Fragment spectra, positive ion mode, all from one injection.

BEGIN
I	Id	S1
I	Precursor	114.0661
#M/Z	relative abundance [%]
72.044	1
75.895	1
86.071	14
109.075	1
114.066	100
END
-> Mass differences fit CO to 86.071. C4H8N3O+; most likely C4H7N3O as [M+H]+. No structure assigned. (p = 0.89). Elutes at 56 s. CE 40.
Possible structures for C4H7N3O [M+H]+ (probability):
- Creatinine, Cn1cc(O)nc1N, p=0.25
- not listed, p=0.75

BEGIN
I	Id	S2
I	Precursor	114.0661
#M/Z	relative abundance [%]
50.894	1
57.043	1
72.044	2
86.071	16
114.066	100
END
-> Mass differences fit CO to 86.071. C4H8N3O+; most likely C4H7N3O as [M+H]+. No structure assigned. (p = 0.89). Elutes at 69 s. CE 40.
Possible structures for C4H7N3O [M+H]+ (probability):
- Creatinine, Cn1cc(O)nc1N, p=0.31
- not listed, p=0.69

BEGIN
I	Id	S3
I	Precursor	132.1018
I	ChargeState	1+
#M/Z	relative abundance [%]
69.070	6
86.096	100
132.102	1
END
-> Mass differences fit CH2O2 to 86.096. [M+H]+ of C6H13NO2; a weak lead is Isoleucine, CCC(C)C(N)C(=O)O or something close to it. (p = 0.53). Elutes at 76 s. CE 40.
Possible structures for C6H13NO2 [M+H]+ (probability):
- Isoleucine, CCC(C)C(N)C(=O)O, p=0.32
- Leucine, CC(C)CC(N)C(=O)O, p=0.09
- Norleucine, CCCCC(N)C(=O)O, p=0.03
- not listed, p=0.56

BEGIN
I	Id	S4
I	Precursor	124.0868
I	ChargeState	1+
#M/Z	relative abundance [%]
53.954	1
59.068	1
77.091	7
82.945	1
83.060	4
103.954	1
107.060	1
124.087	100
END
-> Mass differences fit NH3 to 107.060. Composition C6H10N3+; not identified further. Elutes at 61 s. CE 40.

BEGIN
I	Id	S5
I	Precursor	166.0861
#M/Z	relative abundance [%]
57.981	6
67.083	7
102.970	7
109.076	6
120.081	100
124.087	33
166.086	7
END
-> Mass differences fit CH2O2 to 120.081. [M+H]+ of C9H11NO2; a weak lead is Phenylalanine, NC(Cc1ccccc1)C(=O)O or something close to it. Class: Carboxylic acids and derivatives. (p = 0.66). Elutes at 79 s. CE 40.
Possible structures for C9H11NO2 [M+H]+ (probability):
- Phenylalanine, NC(Cc1ccccc1)C(=O)O, p=0.44
- not listed, p=0.56

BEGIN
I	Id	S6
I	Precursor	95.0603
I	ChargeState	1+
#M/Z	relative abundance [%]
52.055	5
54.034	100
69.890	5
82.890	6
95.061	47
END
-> Composition C5H7N2+; not identified further. A better scan would help confirm this. (p = 0.96). Elutes at 33 s. CE 40.

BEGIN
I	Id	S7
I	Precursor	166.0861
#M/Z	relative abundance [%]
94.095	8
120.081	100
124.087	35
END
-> Mass differences fit CH2O2 to 120.081. C9H12NO2+; most likely C9H11NO2 as [M+H]+. No structure assigned. (p = 0.81) The spectrum may be mixed. Elutes at 55 s. CE 40.
Possible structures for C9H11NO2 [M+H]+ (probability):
- Phenylalanine, NC(Cc1ccccc1)C(=O)O, p=0.11
- not listed, p=0.89

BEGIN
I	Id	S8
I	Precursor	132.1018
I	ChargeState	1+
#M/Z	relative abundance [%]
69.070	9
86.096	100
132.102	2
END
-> Mass differences fit CH2O2 to 86.096. [M+H]+ of C6H13NO2; a weak lead is Isoleucine, CCC(C)C(N)C(=O)O or something close to it. Class: Carboxylic acids and derivatives. (p = 0.53). Elutes at 52 s. CE 40.
Possible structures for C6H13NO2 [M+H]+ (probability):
- Isoleucine, CCC(C)C(N)C(=O)O, p=0.32
- Leucine, CC(C)CC(N)C(=O)O, p=0.09
- Norleucine, CCCCC(N)C(=O)O, p=0.03
- not listed, p=0.56

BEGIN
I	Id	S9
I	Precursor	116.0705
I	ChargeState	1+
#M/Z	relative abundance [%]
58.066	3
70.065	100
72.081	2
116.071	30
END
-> Mass differences fit CH2O2 to 70.065. C5H10NO2+; most likely C5H9NO2 as [M+H]+. No structure assigned. (p = 0.77). Elutes at 66 s. CE 40.
Possible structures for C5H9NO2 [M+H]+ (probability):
- Proline, O=C(O)C1CCCN1, p=0.34
- Allylglycine, C=CCC(N)C(=O)O, p=0.03
- not listed, p=0.63

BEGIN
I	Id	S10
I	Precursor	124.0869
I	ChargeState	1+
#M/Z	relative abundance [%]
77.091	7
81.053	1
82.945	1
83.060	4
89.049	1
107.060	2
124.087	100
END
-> Mass differences fit NH3 to 107.060. Composition C6H10N3+; not identified further. Elutes at 73 s. CE 40.

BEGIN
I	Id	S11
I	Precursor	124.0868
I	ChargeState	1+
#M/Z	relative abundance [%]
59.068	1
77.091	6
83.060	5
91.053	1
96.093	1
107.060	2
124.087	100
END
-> Mass differences fit NH3 to 107.060. Composition C6H10N3+; not identified further. Elutes at 49 s. CE 40.

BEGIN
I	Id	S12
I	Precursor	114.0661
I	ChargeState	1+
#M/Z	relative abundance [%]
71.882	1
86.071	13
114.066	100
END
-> Mass differences fit CO to 86.071. C4H8N3O+; most likely C4H7N3O as [M+H]+. No structure assigned. A better scan would help confirm this. (p = 0.77). Elutes at 32 s. CE 40.
Possible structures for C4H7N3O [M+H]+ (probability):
- Creatinine, CN1CC(=O)NC1=N, p=0.10
- not listed, p=0.90

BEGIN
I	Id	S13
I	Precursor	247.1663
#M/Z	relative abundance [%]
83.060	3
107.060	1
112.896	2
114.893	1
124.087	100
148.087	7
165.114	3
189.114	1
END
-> Tentative composition C12H19N6+. (p = 0.74). Elutes at 70 s. CE 40.

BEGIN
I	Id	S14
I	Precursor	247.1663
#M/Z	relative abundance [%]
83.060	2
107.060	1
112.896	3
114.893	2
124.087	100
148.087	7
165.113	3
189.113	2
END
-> Tentative composition C12H19N6+. (p = 0.74). Elutes at 46 s. CE 40.

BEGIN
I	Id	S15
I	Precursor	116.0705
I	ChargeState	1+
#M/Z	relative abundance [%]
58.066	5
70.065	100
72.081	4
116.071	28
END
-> Mass differences fit CH2O2 to 70.065. C5H10NO2+; most likely C5H9NO2 as [M+H]+. No structure assigned. (p = 0.75). Elutes at 53 s. CE 40.
Possible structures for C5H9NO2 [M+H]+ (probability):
- Proline, O=C(O)C1CCCN1, p=0.34
- Allylglycine, C=CCC(N)C(=O)O, p=0.03
- not listed, p=0.63

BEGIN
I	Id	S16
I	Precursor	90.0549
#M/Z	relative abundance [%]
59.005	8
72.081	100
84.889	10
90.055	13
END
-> Composition C3H8NO2+; not identified further. Some main peaks are unassigned, so the spectrum may be mixed. Elutes at 53 s. CE 40.

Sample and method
Source: Mus musculus
Mass spectrometer: Thermo Q Exactive Orbitrap
Treatment: vehicle (saline, oral gavage)
Time: 2 hours after treatment
Material: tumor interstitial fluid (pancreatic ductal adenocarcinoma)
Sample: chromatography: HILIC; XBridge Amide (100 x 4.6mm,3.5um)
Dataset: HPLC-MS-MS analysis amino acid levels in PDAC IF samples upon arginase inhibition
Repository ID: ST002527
